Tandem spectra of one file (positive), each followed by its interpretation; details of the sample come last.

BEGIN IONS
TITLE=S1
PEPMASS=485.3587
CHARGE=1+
84.081 5 C5H10N+ tetrahydropyridinium (piperidine type)
102.092 100 C5H12NO+
123.117 9 C9H15+
128.107 6 C7H14NO+
171.909 4
184.169 6
218.873 24
243.884 3
302.195 7
303.338 6
334.054 3
485.359 35 precursor
END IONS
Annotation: [M+H]+ of C26H48N2O6, probably CC1(C)CC(OC(=O)CCC(=O)OC2CC(C)(C)N(CCO)C(C)(C)C2)CC(C)(C)N1CCO. RT 29 s.
Structure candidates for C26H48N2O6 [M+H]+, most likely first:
  0.70 CC1(C)CC(OC(=O)CCC(=O)OC2CC(C)(C)N(CCO)C(C)(C)C2)CC(C)(C)N1CCO
  0.04 CCON1C(C)(C)CC(OC(=O)CCC(=O)OC2CC(C)(C)N(OCC)C(C)(C)C2)CC1(C)C
  0.26 other

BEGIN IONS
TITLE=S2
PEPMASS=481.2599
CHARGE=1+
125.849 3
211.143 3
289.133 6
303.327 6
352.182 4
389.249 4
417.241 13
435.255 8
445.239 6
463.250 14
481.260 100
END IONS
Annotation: Neutral losses: H2O to 463.250, CH2O2 to 435.255. No confident formula. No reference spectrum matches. RT 96 s.

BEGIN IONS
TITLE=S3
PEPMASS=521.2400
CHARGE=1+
70.066 43 C4H8N+
90.878 4
107.049 12 C7H7O+
125.958 5
136.076 38 C8H10NO+
155.081 9 C7H11N2O2+
219.064 25 C10H9N3O3+•
233.129 7 C13H17N2O2+
261.123 100
303.334 7
END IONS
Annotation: The ion is C28H33N4O6+. Class: Carboxylic acids and derivatives. RT 49 s.

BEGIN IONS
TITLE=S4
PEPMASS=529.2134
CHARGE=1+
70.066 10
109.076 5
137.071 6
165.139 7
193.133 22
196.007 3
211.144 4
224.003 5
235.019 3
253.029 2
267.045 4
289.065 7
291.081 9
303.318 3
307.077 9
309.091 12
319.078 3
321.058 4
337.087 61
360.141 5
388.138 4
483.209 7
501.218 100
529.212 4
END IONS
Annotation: Low-mass fragments fit 165.139 C10H17N2+, 109.076 C6H9N2+, 70.066 C4H8N+. No confident formula. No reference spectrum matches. RT 104 s.

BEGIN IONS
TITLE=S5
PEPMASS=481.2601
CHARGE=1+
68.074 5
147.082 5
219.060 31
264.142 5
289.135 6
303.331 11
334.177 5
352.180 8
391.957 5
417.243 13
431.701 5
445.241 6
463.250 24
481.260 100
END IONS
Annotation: Neutral losses: H2O to 463.250, 2 H2O to 445.241. No confident formula. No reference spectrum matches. RT 89 s.

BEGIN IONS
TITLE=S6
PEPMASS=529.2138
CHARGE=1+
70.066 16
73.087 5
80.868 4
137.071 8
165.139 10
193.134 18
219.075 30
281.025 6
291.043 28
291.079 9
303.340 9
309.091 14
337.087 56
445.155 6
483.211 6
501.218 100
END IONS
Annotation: Low-mass fragments fit 165.139 C10H17N2+, 137.071 C7H9N2O+. No confident formula. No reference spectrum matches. RT 86 s.

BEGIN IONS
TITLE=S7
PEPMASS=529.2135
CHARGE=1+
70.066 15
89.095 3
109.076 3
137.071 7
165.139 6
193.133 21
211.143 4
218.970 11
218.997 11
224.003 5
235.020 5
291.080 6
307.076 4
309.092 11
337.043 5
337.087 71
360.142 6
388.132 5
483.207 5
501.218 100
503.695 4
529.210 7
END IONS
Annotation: Low-mass fragments fit 165.139 C10H17N2+, 137.071 C7H9N2O+, 70.066 C4H8N+. No confident formula. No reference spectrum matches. RT 92 s.

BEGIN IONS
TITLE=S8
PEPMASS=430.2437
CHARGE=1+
81.071 11 C6H9+
84.081 10 C5H10N+
99.044 5 C5H7O2+
102.092 10 C5H12NO+
115.039 15 C5H7O3+
123.117 25 C9H15+
142.136 5
159.065 30 C7H11O4+
181.906 5
216.123 100 C10H18NO4+
219.066 21 C12H11O4+
303.334 8
430.244 9 precursor
END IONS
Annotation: Tentatively COC(=O)CCC(=O)OCCN1C(C)(C)CC(OC(=O)CCC(=O)OC)CC1(C)C (C21H35NO8, [M+H]+). Class: Carboxylic acids and derivatives. RT 121 s.
Structure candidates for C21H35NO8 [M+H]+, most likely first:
  0.59 COC(=O)CCC(=O)OCCN1C(C)(C)CC(OC(=O)CCC(=O)OC)CC1(C)C
  0.41 other

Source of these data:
Species: Streptomyces sp.
Mass spectrometer: Q Exactive HF
Sample: method: high mass range acquisition
Title: Tuebingen Natural Product discover Class
Keywords: Natural compounds, Streptomyces
